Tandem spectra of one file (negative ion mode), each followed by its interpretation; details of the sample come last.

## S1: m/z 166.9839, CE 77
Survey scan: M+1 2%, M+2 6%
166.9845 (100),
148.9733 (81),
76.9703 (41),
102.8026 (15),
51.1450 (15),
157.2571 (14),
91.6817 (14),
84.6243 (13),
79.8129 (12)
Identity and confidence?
Likely inorganic or metal-containing ion. It comes off at 1060 s.

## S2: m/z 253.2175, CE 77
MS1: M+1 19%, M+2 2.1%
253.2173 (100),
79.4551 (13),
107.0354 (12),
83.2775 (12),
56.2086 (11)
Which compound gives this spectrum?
Ion formula probably C16H29O2-. A better scan would help confirm this. It comes off at 1056 s.

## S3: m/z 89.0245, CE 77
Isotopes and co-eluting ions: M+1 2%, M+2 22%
89.0245 (100) precursor,
43.0191 (33) C2H3O- loss of CH2O2,
40.6501 (8),
59.3011 (8)
Which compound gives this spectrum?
The ion is C3H5O3-. A better scan would help confirm this. It comes off at 1059 s.

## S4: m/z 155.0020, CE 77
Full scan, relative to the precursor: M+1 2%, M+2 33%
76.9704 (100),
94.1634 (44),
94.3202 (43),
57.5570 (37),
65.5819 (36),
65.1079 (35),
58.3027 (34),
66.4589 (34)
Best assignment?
The ion is C3H7O5S-. A better scan would help confirm this. It comes off at 1057 s.

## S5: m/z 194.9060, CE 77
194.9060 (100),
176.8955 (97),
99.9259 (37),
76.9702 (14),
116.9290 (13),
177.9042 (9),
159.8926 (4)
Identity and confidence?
Likely inorganic or metal-containing ion. It comes off at 1061 s.

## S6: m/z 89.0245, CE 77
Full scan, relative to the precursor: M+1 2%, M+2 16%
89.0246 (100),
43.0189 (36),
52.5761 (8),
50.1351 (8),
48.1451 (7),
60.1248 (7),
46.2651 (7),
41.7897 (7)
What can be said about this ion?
The ion is C3H5O3-. A better scan would help confirm this. It comes off at 1056 s.

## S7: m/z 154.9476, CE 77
154.9475 (100) precursor,
76.9701 (29) CHO2S- loss of CH2O2S,
59.0141 (9) C2H3O2- loss of O2S2,
40.6447 (8),
51.2638 (8),
59.8754 (7)
Identity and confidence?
The ion is C2H3O4S2-. A better scan would help confirm this. The spectrum may be mixed. It comes off at 1057 s.

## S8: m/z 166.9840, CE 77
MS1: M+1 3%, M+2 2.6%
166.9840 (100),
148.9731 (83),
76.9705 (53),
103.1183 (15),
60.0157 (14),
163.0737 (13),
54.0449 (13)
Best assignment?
Likely inorganic or metal-containing ion. It comes off at 1056 s.

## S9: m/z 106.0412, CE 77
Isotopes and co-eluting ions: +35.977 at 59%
106.0412 (100) precursor,
41.0147 (86),
65.0148 (63) C3HN2- loss of C2H3N,
49.3001 (41),
88.2371 (35)
Which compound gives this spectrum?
Likely formula C5H5N3 ([M-H]-, ion C5H4N3-). It comes off at 1061 s.
Ranked candidates for C5H5N3 [M-H]-: 10% 5-ethynyl-1H-imidazol-2-amine, C#Cc1cnc(N)[nH]1; 4% CC(CC#N)=NC#N (in silico); 86% not listed

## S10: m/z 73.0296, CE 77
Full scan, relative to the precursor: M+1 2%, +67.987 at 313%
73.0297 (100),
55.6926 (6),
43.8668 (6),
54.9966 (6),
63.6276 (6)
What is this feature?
The ion is C3H5O2-. A better scan would help confirm this. It comes off at 1055 s.

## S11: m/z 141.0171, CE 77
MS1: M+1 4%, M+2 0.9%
59.0139 (100) C2H3O2- loss of C2H3NaO2
What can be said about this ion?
Ion formula probably C4H6NaO4-. Another ion of the same compound would help confirm this. It comes off at 1055 s.

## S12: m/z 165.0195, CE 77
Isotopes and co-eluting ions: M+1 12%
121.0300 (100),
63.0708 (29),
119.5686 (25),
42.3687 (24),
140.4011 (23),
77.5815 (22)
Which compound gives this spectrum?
Likely formula C8H6O4 ([M-H]-, ion C8H5O4-). Much of the strong signal is not assigned to this ion. It comes off at 1060 s.

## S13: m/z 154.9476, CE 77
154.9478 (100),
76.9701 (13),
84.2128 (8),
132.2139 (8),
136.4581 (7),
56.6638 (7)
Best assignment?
Ion formula probably C2H3O4S2-. A better scan would help confirm this. The spectrum may be mixed. It comes off at 1061 s.

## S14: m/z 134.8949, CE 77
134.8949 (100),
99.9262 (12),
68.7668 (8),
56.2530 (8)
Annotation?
Likely inorganic or metal-containing ion. A better scan would help confirm this. It comes off at 1054 s.

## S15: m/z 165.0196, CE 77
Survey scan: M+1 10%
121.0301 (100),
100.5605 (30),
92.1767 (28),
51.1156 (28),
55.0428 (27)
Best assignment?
The ion is C8H5O4-. A better scan would help confirm this. Much of the strong signal is not assigned to this ion. It comes off at 1056 s.

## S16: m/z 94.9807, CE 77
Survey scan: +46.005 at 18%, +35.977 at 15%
76.9701 (100) CHO2S- loss of H2O,
94.9807 (40) precursor,
77.2492 (6),
45.0714 (6),
45.8084 (6)
Identity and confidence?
The ion is CH3O3S-. A better scan would help confirm this. It comes off at 1058 s.
Ranked candidates for CH4O3S [M-H]-: 23% Methanesulfonic acid, CS(=O)(=O)O; 3% C=S(=O)(O)O; 74% not listed

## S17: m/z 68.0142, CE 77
68.0143 (100) precursor,
50.0037 (73) C3N- loss of H2O,
62.9323 (9),
52.6400 (9)
What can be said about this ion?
Likely formula C3H3NO ([M-H]-, ion C3H2NO-). A better scan would help confirm this. It comes off at 1062 s.

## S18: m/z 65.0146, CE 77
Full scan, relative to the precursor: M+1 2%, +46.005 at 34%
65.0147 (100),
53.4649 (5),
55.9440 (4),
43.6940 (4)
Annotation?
Ion formula probably C3HN2-. A better scan would help confirm this. It comes off at 1056 s.

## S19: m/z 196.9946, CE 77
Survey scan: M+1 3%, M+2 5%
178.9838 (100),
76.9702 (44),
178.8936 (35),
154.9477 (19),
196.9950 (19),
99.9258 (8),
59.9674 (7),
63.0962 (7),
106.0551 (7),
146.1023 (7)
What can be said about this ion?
Likely inorganic or metal-containing ion. It comes off at 1056 s.

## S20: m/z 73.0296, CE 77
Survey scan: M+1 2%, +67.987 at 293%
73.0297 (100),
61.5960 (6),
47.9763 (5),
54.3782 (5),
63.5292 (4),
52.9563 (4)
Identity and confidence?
The ion is C3H5O2-. A better scan would help confirm this. It comes off at 1059 s.

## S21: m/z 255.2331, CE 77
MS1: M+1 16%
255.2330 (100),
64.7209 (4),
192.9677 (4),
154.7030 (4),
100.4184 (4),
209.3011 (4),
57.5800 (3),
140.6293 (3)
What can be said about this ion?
The ion is C16H31O2-. A better scan would help confirm this. It comes off at 1059 s.

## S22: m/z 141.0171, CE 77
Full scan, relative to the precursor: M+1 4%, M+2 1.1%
59.0139 (100) C2H3O2- loss of C2H3NaO2
Identity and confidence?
Ion formula probably C4H6NaO4-. Another ion of the same compound would help confirm this. It comes off at 1058 s.

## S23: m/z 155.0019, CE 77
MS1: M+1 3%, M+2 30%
76.9703 (100) CHO2S- loss of C2H6O3,
55.0051 (27)
What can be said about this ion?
The ion is C3H7O5S-. A better scan would help confirm this. It comes off at 1060 s.
Ranked candidates for C3H8O5S [M-H]-: 6% methyl 2,2-dihydroxyethanesulfonate, COS(=O)(=O)CC(O)O; 4% 2-hydroxypropan-2-yl hydrogen sulfate, CC(C)(O)OS(=O)(=O)O; 90% not listed

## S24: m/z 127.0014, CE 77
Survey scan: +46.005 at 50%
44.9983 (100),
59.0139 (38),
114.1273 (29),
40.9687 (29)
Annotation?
Probably not a sample metabolite as such: salt cluster ion, C3H4O4Na-. A better scan would help confirm this. It comes off at 1057 s.

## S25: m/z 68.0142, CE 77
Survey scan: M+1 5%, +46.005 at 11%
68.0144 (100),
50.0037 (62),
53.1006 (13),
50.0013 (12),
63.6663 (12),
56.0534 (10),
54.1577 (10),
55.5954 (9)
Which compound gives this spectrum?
Likely formula C3H3NO ([M-H]-, ion C3H2NO-). It comes off at 1058 s.

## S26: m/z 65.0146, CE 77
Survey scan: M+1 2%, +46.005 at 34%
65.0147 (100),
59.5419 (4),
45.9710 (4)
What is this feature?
Ion formula probably C3HN2-. A better scan would help confirm this. It comes off at 1060 s.

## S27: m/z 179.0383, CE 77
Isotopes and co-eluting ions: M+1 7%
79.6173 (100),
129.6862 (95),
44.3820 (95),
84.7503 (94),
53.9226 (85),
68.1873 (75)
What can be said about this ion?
Ion formula probably C6H11O4S-. A better scan would help confirm this. Much of the strong signal is not assigned to this ion. It comes off at 1062 s.

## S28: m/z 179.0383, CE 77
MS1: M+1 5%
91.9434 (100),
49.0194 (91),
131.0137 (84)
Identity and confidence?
Ion formula probably C6H11O4S-. A better scan would help confirm this. Much of the strong signal is not assigned to this ion. It comes off at 1058 s.

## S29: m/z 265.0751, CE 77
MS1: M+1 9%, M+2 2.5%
59.0140 (100) C2H3O2-,
67.9304 (22),
106.2207 (22),
55.0580 (21),
58.6877 (20)
What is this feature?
Likely formula C10H18O6S ([M-H]-, ion C10H17O6S-). A better scan would help confirm this. It comes off at 1061 s.

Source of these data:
Organism: Escherichia coli
MS platform: Thermo Orbitrap Exploris 240
Time: 0 h
Strain: clinical isolate
Treatment: untreated growth control
Material: bacterial cell pellet
Dataset: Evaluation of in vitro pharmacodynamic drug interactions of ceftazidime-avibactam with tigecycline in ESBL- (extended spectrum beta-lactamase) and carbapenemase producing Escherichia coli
